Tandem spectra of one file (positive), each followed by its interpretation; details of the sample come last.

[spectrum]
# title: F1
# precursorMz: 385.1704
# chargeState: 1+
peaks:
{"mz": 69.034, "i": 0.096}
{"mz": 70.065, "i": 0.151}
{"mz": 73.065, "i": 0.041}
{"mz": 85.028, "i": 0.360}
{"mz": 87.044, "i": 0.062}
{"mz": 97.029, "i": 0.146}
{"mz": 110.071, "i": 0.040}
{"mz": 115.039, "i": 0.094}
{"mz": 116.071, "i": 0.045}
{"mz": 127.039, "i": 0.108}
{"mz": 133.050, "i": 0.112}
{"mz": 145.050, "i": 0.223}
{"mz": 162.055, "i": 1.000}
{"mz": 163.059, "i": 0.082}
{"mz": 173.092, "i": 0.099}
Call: By mass alone: 173.092 C7H13N2O3+, 145.050 C6H9O4+, 133.050 C5H9O4+, 127.039 C6H7O3+, 115.039 C5H7O3+, 97.029 C5H5O2+, 87.044 C4H7O2+, 85.028 C4H5O2+, 70.065 C4H8N+, 69.034 C4H5O+. Possible markers: 70.065 (proline immonium). It comes off at 28 s.

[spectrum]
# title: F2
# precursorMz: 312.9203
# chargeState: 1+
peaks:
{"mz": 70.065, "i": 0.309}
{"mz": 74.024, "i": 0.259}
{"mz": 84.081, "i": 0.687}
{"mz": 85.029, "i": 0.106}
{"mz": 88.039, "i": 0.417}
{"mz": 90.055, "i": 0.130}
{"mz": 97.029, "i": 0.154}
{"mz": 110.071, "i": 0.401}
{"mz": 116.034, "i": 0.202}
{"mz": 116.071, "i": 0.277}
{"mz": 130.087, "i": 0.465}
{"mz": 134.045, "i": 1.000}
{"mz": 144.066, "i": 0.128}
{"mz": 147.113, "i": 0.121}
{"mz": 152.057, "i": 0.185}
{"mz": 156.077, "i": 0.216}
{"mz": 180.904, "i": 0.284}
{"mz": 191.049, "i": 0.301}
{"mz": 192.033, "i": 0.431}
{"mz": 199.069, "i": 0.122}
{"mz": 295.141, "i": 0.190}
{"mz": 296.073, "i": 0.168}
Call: By mass alone: 110.071 C5H8N3+, 97.029 C5H5O2+, 90.055 C3H8NO2+, 88.039 C3H6NO2+, 85.029 C4H5O2+, 84.081 C5H10N+, 74.024 C2H4NO2+, 70.065 C4H8N+. Possible markers: 110.071 (histidine immonium), 84.081 (lysine or pipecolate immonium), 70.065 (proline immonium). It comes off at 14 s.

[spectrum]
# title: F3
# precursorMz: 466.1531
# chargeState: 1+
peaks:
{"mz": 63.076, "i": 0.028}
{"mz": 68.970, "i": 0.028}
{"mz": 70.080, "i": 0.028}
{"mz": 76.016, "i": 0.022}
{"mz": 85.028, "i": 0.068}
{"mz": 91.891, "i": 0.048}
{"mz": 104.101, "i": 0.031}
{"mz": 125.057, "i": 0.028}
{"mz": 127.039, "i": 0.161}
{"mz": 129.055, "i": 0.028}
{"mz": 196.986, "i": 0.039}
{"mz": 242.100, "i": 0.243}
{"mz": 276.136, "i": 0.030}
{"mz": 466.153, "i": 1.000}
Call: By mass alone: 129.055 C6H9O3+, 127.039 C6H7O3+, 85.028 C4H5O2+. It comes off at 36 s.

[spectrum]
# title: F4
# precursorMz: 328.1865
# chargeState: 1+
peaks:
{"mz": 70.065, "i": 0.761} <C4H8N+>
{"mz": 72.081, "i": 0.157} <C4H10N+>
{"mz": 86.060, "i": 0.277} <C4H8NO+>
{"mz": 97.028, "i": 0.162} <C5H5O2+>
{"mz": 103.075, "i": 0.153} <C5H11O2+>
{"mz": 120.081, "i": 0.683} <C8H10N+>
{"mz": 127.039, "i": 0.149} <C6H7O3+>
{"mz": 127.087, "i": 0.128} <C6H11N2O+>
{"mz": 132.081, "i": 0.440} <C9H10N+>
{"mz": 133.061, "i": 0.134} <C4H9N2O3+>
{"mz": 156.076, "i": 0.125} <C6H10N3O2+>
{"mz": 166.086, "i": 0.450} <C9H12NO2+>
{"mz": 178.086, "i": 0.215} <C10H12NO2+>
{"mz": 197.092, "i": 0.459} <C9H13N2O3+>
{"mz": 231.134, "i": 1.000} <C10H19N2O4+ loss of C5H7NO>
{"mz": 246.113, "i": 0.124} <C14H16NO3+ loss of CH10N2O2>
{"mz": 264.123, "i": 0.508} <C14H18NO4+ loss of CH8N2O>
{"mz": 292.118, "i": 0.588}
{"mz": 293.122, "i": 0.121}
{"mz": 310.128, "i": 0.999}
{"mz": 311.132, "i": 0.238}
{"mz": 328.185, "i": 0.406} <precursor>
Call: C15H26N3O5+; most likely C15H25N3O5 as [M+H]+. No structure assigned. It comes off at 29 s.
Ranked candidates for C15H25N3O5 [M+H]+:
CC(C)C(NC(=O)C1CC(O)CN1C(=O)C1CCCN1)C(=O)O (in silico): 15%
something else: 85%

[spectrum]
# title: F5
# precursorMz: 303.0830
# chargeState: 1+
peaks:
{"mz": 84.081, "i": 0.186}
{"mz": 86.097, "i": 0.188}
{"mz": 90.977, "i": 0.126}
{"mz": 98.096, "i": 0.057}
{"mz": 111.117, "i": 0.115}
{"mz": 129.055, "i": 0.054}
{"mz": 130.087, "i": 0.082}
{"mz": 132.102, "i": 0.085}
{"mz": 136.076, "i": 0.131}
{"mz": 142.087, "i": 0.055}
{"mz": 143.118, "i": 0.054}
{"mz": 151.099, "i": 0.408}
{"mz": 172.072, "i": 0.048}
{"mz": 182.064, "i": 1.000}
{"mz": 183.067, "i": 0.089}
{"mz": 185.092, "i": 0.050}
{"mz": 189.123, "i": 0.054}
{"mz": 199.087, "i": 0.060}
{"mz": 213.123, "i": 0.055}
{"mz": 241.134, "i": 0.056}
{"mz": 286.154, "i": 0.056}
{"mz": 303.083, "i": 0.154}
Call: Tentative formulas, best first: C12H19N2O3S2+, score 0.43. By mass alone: 142.087 C7H12NO2+, 130.087 C6H12NO2+, 129.055 C6H9O3+, 98.096 C6H12N+, 86.097 C5H12N+, 84.081 C5H10N+. Possible markers: 86.097 (leucine or isoleucine immonium), 84.081 (lysine or pipecolate immonium). It comes off at 45 s.

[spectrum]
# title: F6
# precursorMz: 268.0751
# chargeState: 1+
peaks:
{"mz": 88.039, "i": 0.102} <C3H6NO2+>
{"mz": 181.043, "i": 1.000} <C8H9N2OS+ (*Sc1nc2ccc(OC)cc2[nH]1)>
{"mz": 182.047, "i": 0.084}
{"mz": 268.075, "i": 0.158} <precursor>
Call: [M+H]+ of C11H13N3O3S, probably COc1ccc2nc(SCC(N)C(=O)O)[nH]c2c1. It comes off at 58 s.
Ranked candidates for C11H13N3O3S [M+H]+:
COc1ccc2nc(SCC(N)C(=O)O)[nH]c2c1: 71%
something else: 29%

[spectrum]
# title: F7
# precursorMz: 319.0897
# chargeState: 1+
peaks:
{"mz": 60.045, "i": 0.250} <C2H6NO+>
{"mz": 70.066, "i": 0.241} <C4H8N+>
{"mz": 72.081, "i": 0.628} <C4H10N+>
{"mz": 84.081, "i": 0.446} <C5H10N+>
{"mz": 86.096, "i": 0.589} <C5H12N+>
{"mz": 110.072, "i": 0.179}
{"mz": 115.050, "i": 0.239} <C4H7N2O2+>
{"mz": 116.071, "i": 0.208} <C5H10NO2+>
{"mz": 118.086, "i": 0.330} <C5H12NO2+>
{"mz": 120.081, "i": 0.209} <C8H10N+>
{"mz": 126.091, "i": 0.631} <C7H12NO+>
{"mz": 130.087, "i": 0.218} <C6H12NO2+>
{"mz": 156.027, "i": 0.471} <C4H7NNaO4+>
{"mz": 157.061, "i": 0.431} <C6H9N2O3+>
{"mz": 173.129, "i": 0.326}
{"mz": 175.071, "i": 0.444} <C6H11N2O4+>
{"mz": 187.108, "i": 0.184}
{"mz": 203.066, "i": 0.479} <C7H11N2O5+>
{"mz": 204.063, "i": 0.469} <C9H11NNaO3+>
{"mz": 205.082, "i": 0.175} <C7H13N2O5+>
{"mz": 235.964, "i": 0.320}
{"mz": 319.090, "i": 1.000} <precursor>
Call: [M+Na]+ of C13H16N2O6; a weak lead is Aspartyltyrosine, NC(CC(=O)O)C(=O)NC(Cc1ccc(O)cc1)C(=O)O or something close to it. This ion alone may not settle the call. It comes off at 31 s.

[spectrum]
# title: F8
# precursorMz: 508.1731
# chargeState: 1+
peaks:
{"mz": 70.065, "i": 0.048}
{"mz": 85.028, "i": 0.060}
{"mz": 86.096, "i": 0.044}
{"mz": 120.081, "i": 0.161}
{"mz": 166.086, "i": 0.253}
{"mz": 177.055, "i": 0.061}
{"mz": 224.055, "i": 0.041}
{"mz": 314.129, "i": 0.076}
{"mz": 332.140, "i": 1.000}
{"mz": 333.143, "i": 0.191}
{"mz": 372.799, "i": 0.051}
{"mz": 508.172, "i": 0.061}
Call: Losses from the precursor: C6H8O6 to 332.140. By mass alone: 120.081 C8H10N+, 85.028 C4H5O2+. Possible markers: 120.081 (phenylalanine immonium). It comes off at 35 s.

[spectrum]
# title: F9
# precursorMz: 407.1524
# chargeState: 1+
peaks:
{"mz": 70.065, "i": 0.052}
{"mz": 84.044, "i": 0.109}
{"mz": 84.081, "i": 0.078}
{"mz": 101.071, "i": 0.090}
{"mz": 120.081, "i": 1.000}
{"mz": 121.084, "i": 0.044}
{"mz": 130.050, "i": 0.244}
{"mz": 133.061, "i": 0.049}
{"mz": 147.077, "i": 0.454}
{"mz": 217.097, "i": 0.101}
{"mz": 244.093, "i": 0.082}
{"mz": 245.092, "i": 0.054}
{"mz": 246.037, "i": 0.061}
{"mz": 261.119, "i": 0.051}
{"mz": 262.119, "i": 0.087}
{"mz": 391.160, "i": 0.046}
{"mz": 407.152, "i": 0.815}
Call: By mass alone: 147.077 C5H11N2O3+, 130.050 C5H8NO3+, 120.081 C8H10N+, 101.071 C4H9N2O+, 84.081 C5H10N+, 84.044 C4H6NO+, 70.065 C4H8N+. Possible markers: 120.081 (phenylalanine immonium). It comes off at 28 s.

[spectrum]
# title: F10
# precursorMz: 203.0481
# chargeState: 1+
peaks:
{"mz": 72.045, "i": 1.000} <C3H6NO+>
{"mz": 72.081, "i": 0.071} <C4H10N+>
{"mz": 73.029, "i": 0.091} <C3H5O2+>
{"mz": 86.096, "i": 0.088}
{"mz": 99.055, "i": 0.076} <C4H7N2O+>
{"mz": 109.065, "i": 0.051} <C7H9O+ loss of H2N2O2S>
{"mz": 119.016, "i": 0.525} <C4H7O2S+ loss of C3H4N2O>
{"mz": 120.020, "i": 0.049}
{"mz": 128.951, "i": 0.042}
{"mz": 129.048, "i": 0.045} <C5H9N2S+ loss of C2H2O3>
{"mz": 140.071, "i": 0.123} <C7H10NO2+ loss of HNOS>
{"mz": 157.043, "i": 0.313} <C6H9N2OS+ loss of CH2O2>
{"mz": 158.081, "i": 0.328}
{"mz": 203.048, "i": 0.365} <precursor>
Call: Tentative composition C7H11N2O3S+. It comes off at 59 s.
Ranked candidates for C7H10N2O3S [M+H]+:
CN(C)C(=O)C1=NC(C(=O)O)CS1 (in silico): 13%
something else: 87%

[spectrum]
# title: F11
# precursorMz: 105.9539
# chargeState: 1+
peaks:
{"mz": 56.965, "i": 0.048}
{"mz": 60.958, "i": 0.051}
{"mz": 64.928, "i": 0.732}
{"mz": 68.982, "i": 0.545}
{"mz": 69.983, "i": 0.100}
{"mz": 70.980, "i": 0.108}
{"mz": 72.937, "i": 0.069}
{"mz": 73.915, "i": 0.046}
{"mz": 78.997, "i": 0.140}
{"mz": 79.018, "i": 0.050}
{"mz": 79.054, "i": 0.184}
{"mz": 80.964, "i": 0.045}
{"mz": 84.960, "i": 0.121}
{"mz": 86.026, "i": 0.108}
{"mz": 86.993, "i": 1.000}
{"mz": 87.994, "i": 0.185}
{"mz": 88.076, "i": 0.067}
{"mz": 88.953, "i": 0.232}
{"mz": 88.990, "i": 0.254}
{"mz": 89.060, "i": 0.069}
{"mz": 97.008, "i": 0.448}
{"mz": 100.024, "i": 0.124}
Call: Unknown. It comes off at 12 s.

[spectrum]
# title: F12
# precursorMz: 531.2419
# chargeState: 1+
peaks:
{"mz": 70.065, "i": 0.497} <C4H8N+>
{"mz": 127.087, "i": 0.108} <C6H11N2O+>
{"mz": 155.082, "i": 0.104} <C7H11N2O2+>
{"mz": 169.133, "i": 0.102} <C9H17N2O+>
{"mz": 185.056, "i": 0.055} <C7H9N2O4+>
{"mz": 215.139, "i": 1.000} <C10H19N2O3+>
{"mz": 216.142, "i": 0.109}
{"mz": 272.160, "i": 0.085} <C12H22N3O4+>
{"mz": 317.109, "i": 0.044} <C11H17N4O7+>
Call: C21H35N6O10+; most likely C21H34N6O10 as [M+H]+. No structure assigned. It comes off at 42 s.
Ranked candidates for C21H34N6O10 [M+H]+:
CC(C)C(NC(=O)C1CCCN1C(=O)CNC(=O)CNC(=O)C(CC(=O)O)NC(=O)C(N)CO)C(=O)O (in silico): 13%
something else: 87%

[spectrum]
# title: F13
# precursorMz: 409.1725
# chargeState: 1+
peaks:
{"mz": 70.065, "i": 0.080} <C4H8N+>
{"mz": 72.081, "i": 0.072} <C4H10N+>
{"mz": 84.044, "i": 0.108} <C4H6NO+>
{"mz": 84.081, "i": 0.071} <C5H10N+>
{"mz": 86.096, "i": 0.132} <C5H12N+>
{"mz": 89.043, "i": 0.067}
{"mz": 96.044, "i": 0.213} <C5H6NO+>
{"mz": 101.071, "i": 0.121} <C4H9N2O+>
{"mz": 120.081, "i": 0.809} <C8H10N+>
{"mz": 121.085, "i": 0.090}
{"mz": 126.055, "i": 0.112} <C6H8NO2+>
{"mz": 130.050, "i": 0.548} <C5H8NO3+>
{"mz": 132.102, "i": 0.086} <C6H14NO2+>
{"mz": 133.061, "i": 0.090} <C4H9N2O3+>
{"mz": 147.076, "i": 1.000} <C5H11N2O3+>
{"mz": 185.056, "i": 0.110} <C7H9N2O4+>
{"mz": 212.092, "i": 0.143} <C10H14NO4+>
{"mz": 217.097, "i": 0.107} <C12H13N2O2+>
{"mz": 235.108, "i": 0.141} <C12H15N2O3+>
{"mz": 262.103, "i": 0.255} <C9H16N3O6+>
{"mz": 263.102, "i": 0.095} <C13H15N2O4+>
{"mz": 291.701, "i": 0.072}
Call: [M+H]+ of C18H24N4O7; probably Phe-Asp-Gln, NC(=O)CCC(NC(=O)C(CC(=O)O)NC(=O)C(N)Cc1ccccc1)C(=O)O or a near isomer. It comes off at 40 s.
Ranked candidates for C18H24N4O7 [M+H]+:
Phe-Asp-Gln, NC(=O)CCC(NC(=O)C(CC(=O)O)NC(=O)C(N)Cc1ccccc1)C(=O)O: 72%
something else: 28%

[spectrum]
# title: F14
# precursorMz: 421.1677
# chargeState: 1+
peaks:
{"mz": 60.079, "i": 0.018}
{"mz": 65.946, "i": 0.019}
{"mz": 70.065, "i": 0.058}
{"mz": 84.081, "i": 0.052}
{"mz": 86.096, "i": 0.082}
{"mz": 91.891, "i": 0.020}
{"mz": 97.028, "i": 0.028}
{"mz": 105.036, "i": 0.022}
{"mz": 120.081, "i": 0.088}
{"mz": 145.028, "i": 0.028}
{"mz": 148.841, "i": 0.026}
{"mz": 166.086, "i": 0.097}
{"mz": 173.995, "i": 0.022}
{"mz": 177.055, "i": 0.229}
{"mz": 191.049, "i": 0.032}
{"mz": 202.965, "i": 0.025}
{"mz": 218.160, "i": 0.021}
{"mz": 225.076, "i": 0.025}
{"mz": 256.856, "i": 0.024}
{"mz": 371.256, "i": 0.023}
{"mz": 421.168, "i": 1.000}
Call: By mass alone: 166.086 C9H12NO2+, 120.081 C8H10N+, 97.028 C5H5O2+, 86.096 C5H12N+, 84.081 C5H10N+, 70.065 C4H8N+. Possible markers: 120.081 (phenylalanine immonium), 86.096 (leucine or isoleucine immonium), 84.081 (lysine or pipecolate immonium). It comes off at 33 s.

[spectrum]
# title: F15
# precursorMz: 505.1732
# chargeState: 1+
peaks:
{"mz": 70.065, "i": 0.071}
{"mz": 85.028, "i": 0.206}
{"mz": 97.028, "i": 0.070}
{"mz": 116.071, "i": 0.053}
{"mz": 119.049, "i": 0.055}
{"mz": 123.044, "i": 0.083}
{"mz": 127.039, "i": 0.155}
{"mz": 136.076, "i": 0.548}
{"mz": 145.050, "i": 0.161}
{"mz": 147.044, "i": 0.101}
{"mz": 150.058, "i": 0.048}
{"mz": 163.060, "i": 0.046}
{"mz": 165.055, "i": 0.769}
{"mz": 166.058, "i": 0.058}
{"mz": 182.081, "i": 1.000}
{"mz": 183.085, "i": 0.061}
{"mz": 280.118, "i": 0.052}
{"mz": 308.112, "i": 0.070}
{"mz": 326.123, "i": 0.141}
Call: By mass alone: 145.050 C6H9O4+, 136.076 C8H10NO+, 127.039 C6H7O3+, 123.044 C7H7O2+, 116.071 C5H10NO2+, 97.028 C5H5O2+, 85.028 C4H5O2+, 70.065 C4H8N+. Possible markers: 136.076 (tyrosine immonium). It comes off at 20 s.

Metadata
Organism or sample type: Homo sapiens
Mass spectrometer: Q Exactive
Preparation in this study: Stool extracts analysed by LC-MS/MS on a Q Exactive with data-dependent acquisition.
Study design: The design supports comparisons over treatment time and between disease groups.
This injection: time: week 2; material: feces; clinical group: Crohn's disease
Title: Untargeted Metabolomics Samples UCSD
Repository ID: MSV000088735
